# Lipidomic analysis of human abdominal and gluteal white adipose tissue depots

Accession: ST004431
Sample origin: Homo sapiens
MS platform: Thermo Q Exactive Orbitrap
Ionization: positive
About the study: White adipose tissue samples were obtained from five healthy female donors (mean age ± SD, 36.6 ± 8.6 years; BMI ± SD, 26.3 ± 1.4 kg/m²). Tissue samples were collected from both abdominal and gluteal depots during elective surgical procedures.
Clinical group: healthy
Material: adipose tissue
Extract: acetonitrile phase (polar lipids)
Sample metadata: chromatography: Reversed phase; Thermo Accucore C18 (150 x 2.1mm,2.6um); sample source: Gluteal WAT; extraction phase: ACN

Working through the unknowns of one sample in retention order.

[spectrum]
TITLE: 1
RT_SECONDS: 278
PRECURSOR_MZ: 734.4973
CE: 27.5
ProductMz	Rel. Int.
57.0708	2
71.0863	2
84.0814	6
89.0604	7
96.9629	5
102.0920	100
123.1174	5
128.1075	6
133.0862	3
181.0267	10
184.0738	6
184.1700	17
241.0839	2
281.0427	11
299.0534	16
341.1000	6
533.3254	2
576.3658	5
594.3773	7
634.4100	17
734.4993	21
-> Best ion formula, uncertain: C38H73NO10P+. The spectrum may be mixed.
Assigned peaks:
734.4993 C38H73NO10P+ (precursor)
634.4100 C32H61NO9P+
594.3773 C29H57NO9P+
576.3658 C29H55NO8P+
341.1000 C12H22O9P+
299.0534 C9H16O9P+
281.0427 C9H14O8P+
184.1700 C11H22NO+
184.0738 C5H15NO4P+
181.0267 C5H10O5P+
128.1075 C7H14NO+
123.1174 C9H15+
102.0920 C5H12NO+
84.0814 C5H10N+

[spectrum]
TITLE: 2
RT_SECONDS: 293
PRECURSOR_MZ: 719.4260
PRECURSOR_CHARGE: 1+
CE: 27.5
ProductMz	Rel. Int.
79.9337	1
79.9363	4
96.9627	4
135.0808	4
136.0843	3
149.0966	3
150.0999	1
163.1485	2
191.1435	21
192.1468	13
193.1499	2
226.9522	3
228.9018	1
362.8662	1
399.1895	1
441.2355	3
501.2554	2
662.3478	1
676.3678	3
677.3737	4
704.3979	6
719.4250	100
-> Likely Antioxidant 697, CC(C)(C)c1cc(CCC(=O)OCCNC(=O)C(=O)NCCOC(=O)CCc2cc(C(C)(C)C)c(O)c(C(C)(C)C)c2)cc(C(C)(C)C)c1O (C40H60N2O8, [M+Na]+). This ion alone may not settle the call.
Assigned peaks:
719.4250 C40H60N2NaO8+ (precursor)
399.1895 C20H28N2NaO5+
191.1435 C13H19O+
163.1485 C12H19+
149.0966 C10H13O+
135.0808 C9H11O+

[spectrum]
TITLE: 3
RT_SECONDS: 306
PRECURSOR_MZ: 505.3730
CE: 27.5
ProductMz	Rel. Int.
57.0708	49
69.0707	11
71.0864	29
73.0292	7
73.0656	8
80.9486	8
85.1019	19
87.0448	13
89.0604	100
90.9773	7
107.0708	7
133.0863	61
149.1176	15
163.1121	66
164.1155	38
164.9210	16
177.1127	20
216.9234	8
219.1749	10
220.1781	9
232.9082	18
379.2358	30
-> Candidate ion formulas, none certain: C27H53O8+ 0.24. Small ions: 163.1121 C11H15O+, 149.1176 C7H17O3+, 133.0863 C6H13O3+, 107.0708 C4H11O3+, 89.0604 C4H9O2+, 87.0448 C4H7O2+, 85.1019 C6H13+. Possible markers: 133.0863 (polyethylene glycol unit), 89.0604 (polyethylene glycol unit). The spectrum may be mixed.

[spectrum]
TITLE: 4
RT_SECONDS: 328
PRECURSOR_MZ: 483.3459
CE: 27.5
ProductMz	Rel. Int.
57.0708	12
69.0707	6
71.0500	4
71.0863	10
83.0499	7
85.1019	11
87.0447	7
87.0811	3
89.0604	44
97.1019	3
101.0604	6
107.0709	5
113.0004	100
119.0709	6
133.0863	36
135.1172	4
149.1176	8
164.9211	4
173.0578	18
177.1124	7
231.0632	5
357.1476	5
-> Best ion formula, uncertain: C29H48NaO4+. The call may need more than this one scan. The spectrum may be mixed.
Assigned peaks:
231.0632 C11H12NaO4+
173.0578 C9H10NaO2+
149.1176 C7H17O3+
119.0709 C5H11O3+
107.0709 C4H11O3+
101.0604 C5H9O2+
87.0447 C4H7O2+
85.1019 C6H13+
83.0499 C5H7O+
71.0863 C5H11+
71.0500 C4H7O+
69.0707 C5H9+
57.0708 C4H9+

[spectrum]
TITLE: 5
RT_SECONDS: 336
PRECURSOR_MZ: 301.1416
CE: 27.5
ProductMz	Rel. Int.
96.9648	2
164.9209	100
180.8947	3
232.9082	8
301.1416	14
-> The ion is C16H22NaO4+. This ion alone may not settle the call. Much of the strong signal is not assigned to this ion.

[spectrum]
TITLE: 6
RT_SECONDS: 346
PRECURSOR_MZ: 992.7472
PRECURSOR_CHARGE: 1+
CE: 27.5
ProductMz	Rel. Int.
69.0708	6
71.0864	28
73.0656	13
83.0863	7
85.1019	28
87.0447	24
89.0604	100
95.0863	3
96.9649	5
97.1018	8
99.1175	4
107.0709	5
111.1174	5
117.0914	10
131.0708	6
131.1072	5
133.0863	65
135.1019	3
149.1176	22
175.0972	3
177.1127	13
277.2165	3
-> C50H106NO17+; most likely C50H102O17 as [M+NH4]+. No structure assigned.
Assigned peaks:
177.1127 C8H17O4+
149.1176 C7H17O3+
133.0863 C6H13O3+
131.1072 C7H15O2+
131.0708 C6H11O3+
117.0914 C6H13O2+
111.1174 C8H15+
107.0709 C4H11O3+
97.1018 C7H13+
89.0604 C4H9O2+
87.0447 C4H7O2+
85.1019 C6H13+
83.0863 C6H11+
73.0656 C4H9O+
71.0864 C5H11+
69.0708 C5H9+
Structure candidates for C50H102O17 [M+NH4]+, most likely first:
52% CCCCCCCCCCCCCCCCCCOCCOCCOCCOCCOCCOCCOCCOCCOCCOCCOCCOCCOCCOCCOCCOCCO
4% CC(C)CCCCCCCCCCCCCCCOCCOCCOCCOCCOCCOCCOCCOCCOCCOCCOCCOCCOCCOCCOCCOCCO
44% none of these

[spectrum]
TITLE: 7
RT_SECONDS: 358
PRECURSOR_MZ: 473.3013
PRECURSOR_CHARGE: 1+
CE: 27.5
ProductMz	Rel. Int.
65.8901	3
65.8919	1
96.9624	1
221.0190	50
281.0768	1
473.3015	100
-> Candidate ion formulas, none certain: C23H47NaO6P+ 0.09.

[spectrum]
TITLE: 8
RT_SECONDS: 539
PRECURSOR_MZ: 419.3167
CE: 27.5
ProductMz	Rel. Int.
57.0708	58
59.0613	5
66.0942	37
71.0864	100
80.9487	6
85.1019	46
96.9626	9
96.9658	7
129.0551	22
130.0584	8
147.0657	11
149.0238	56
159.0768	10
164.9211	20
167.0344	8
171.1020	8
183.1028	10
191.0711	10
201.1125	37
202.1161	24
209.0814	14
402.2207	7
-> Small ions: 171.1020 C9H15O3+, 159.0768 C6H11N2O3+, 147.0657 C6H11O4+, 129.0551 C6H9O3+, 85.1019 C6H13+.

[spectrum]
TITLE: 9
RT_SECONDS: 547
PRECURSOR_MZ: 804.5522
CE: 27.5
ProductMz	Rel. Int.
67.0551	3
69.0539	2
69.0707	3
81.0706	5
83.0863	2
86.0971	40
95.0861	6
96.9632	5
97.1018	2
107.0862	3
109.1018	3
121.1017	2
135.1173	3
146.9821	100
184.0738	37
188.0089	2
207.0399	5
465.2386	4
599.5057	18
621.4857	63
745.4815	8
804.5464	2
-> A weak lead: PC 36:4, C44H80NO8P, [M+Na]+.
Assigned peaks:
804.5464 C44H80NNaO8P+ (precursor)
745.4815 C41H71NaO8P+ (C3H9N lost)
599.5057 C39H67O4+
465.2386 C23H39NaO6P+
207.0399 C5H13NaO5P+
146.9821 C2H5NaO4P+
95.0861 C7H11+
86.0971 C5H12N+
81.0706 C6H9+

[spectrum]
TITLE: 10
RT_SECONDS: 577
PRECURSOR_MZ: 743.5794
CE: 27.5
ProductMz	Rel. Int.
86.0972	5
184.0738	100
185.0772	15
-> Probably PC O-34:3, C42H80NO7P, as [M+H]+. What was isolated is the M+1 isotope of that ion.

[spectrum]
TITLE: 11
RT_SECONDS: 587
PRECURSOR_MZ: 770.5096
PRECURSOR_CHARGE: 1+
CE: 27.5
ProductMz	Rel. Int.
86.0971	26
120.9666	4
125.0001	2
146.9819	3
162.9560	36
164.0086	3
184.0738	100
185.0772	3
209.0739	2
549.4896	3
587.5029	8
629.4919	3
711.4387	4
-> Best ion formula, uncertain: C43H74NNaO7P+. This ion alone may not settle the call.
Assigned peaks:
587.5029 C36H68NaO4+
86.0971 C5H12N+

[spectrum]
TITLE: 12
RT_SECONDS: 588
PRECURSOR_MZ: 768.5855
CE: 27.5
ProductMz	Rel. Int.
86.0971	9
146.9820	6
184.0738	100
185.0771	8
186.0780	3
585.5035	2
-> Best ion formula, uncertain: C44H81NO7P+. What was isolated is the M+2 isotope of that ion. The spectrum may be mixed.

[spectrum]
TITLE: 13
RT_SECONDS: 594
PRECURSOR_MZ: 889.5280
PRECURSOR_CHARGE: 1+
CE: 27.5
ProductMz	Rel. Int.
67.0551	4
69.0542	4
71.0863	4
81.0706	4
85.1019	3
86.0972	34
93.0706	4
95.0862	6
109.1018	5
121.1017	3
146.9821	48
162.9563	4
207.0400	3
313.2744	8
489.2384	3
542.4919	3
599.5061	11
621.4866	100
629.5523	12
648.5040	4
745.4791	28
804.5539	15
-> Small ions: 95.0862 C7H11+, 86.0972 C5H12N+. Possible markers: 86.0972 (leucine or isoleucine immonium).

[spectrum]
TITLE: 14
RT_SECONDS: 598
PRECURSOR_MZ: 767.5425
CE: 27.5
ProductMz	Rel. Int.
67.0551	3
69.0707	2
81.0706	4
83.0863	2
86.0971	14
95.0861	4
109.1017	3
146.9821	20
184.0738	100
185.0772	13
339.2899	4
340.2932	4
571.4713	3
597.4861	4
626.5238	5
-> Probably PE 38:5, C43H76NO8P, as [M+H]+. What was isolated is the M+1 isotope of that ion. The spectrum may be mixed.

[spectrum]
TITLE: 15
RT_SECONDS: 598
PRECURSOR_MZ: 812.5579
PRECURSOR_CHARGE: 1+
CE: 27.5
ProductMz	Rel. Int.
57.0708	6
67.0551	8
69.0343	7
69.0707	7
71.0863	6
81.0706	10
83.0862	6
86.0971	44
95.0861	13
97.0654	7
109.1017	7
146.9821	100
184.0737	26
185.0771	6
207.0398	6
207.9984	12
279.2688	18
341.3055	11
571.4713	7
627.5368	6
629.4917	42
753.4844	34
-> Probably PC O-38:7, C46H80NO7P, as [M+Na]+. This ion alone may not settle the call.
Assigned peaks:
753.4844 C43H71NaO7P+ (C3H9N lost)
627.5368 C41H71O4+
571.4713 C35H64NaO4+
341.3055 C21H41O3+
279.2688 C19H35O+
207.9984 C3H8NNaO6P+
207.0398 C5H13NaO5P+
146.9821 C2H5NaO4P+
109.1017 C8H13+
97.0654 C6H9O+
95.0861 C7H11+
86.0971 C5H12N+
83.0862 C6H11+
81.0706 C6H9+
71.0863 C5H11+
69.0707 C5H9+
69.0343 C4H5O+
67.0551 C5H7+
57.0708 C4H9+

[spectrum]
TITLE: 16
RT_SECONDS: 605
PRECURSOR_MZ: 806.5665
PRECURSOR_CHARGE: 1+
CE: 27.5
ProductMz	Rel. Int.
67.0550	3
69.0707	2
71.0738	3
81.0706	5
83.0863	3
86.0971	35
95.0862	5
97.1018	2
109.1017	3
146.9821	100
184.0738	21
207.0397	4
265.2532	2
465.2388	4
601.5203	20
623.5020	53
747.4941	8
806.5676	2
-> Best ion formula, uncertain: C44H82NNaO8P+.
Assigned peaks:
806.5676 C44H82NNaO8P+ (precursor)
747.4941 C41H73NaO8P+ (C3H9N lost)
465.2388 C23H39NaO6P+
146.9821 C2H5NaO4P+
95.0862 C7H11+
86.0971 C5H12N+
81.0706 C6H9+

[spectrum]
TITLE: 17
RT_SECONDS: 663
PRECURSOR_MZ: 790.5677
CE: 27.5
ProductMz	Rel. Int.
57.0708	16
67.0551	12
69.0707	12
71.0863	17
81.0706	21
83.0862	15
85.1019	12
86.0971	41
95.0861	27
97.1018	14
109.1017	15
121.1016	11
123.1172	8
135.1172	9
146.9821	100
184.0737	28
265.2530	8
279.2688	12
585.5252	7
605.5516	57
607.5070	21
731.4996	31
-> Small ions: 135.1172 C10H15+, 123.1172 C9H15+, 121.1016 C9H13+, 109.1017 C8H13+, 97.1018 C7H13+, 95.0861 C7H11+, 86.0971 C5H12N+, 85.1019 C6H13+, 83.0862 C6H11+, 81.0706 C6H9+.

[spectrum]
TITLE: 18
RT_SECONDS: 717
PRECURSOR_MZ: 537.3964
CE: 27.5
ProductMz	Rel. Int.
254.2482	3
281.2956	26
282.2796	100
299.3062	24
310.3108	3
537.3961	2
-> Candidate ion formulas, none certain: C26H58N4O3PS+ 0.29. The spectrum may be mixed.

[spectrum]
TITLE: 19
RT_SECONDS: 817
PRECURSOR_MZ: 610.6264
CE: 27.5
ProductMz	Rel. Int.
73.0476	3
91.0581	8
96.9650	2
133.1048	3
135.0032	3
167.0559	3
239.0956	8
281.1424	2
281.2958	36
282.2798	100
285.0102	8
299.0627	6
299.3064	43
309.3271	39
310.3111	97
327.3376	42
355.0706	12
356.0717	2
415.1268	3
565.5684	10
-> Candidate ion formulas, none certain: C38H80N3O2+ 0.52. Under C38H80N3O2+: fragments: 565.5684 C36H73N2O2+, 327.3376 C20H43N2O+, 310.3111 C20H40NO+, 309.3271 C20H41N2+, 299.3064 C18H39N2O+, 282.2798 C18H36NO+, 281.2958 C18H37N2+. Precursor loses C2H7N to 565.5684.

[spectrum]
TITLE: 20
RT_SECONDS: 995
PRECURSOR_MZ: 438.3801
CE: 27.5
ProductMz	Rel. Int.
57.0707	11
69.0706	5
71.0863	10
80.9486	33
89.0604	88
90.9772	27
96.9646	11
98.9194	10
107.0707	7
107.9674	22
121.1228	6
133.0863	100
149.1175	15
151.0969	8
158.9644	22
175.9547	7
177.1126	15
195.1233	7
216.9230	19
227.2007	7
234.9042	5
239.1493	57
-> C23H52NO6+; most likely C23H48O6 as [M+NH4]+. No structure assigned.
Assigned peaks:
239.1493 C10H23O6+
227.2007 C14H27O2+
195.1233 C8H19O5+
151.0969 C6H15O4+
149.1175 C7H17O3+
107.0707 C4H11O3+
71.0863 C5H11+
69.0706 C5H9+
57.0707 C4H9+
Structure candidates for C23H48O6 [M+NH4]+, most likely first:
30% 2-[2-[2-[2-(2-tridecoxyethoxy)ethoxy]ethoxy]ethoxy]ethanol, CCCCCCCCCCCCCOCCOCCOCCOCCOCCO
7% CCCCCCCCCCCC(C)OCCOCCOCCOCCOCCO (in silico)
63% none of these

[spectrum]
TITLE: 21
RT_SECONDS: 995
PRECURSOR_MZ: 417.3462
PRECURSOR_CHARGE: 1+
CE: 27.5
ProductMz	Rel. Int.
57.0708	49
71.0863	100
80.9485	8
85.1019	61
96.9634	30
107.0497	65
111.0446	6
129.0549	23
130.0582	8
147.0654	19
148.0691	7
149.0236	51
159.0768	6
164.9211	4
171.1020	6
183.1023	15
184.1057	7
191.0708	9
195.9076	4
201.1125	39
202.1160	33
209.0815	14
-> Best ion formula, uncertain: C24H46N2NaO2+. This ion alone may not settle the call.
Assigned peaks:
111.0446 C6H7O2+
107.0497 C7H7O+
85.1019 C6H13+
71.0863 C5H11+
57.0708 C4H9+

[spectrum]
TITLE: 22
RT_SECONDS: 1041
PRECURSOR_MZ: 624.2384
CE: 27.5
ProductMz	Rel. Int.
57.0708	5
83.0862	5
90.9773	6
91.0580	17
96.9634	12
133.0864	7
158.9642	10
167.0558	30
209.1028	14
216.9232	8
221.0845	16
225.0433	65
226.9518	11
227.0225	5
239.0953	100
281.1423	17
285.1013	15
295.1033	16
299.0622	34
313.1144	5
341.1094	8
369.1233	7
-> Likely siloxane background ion.
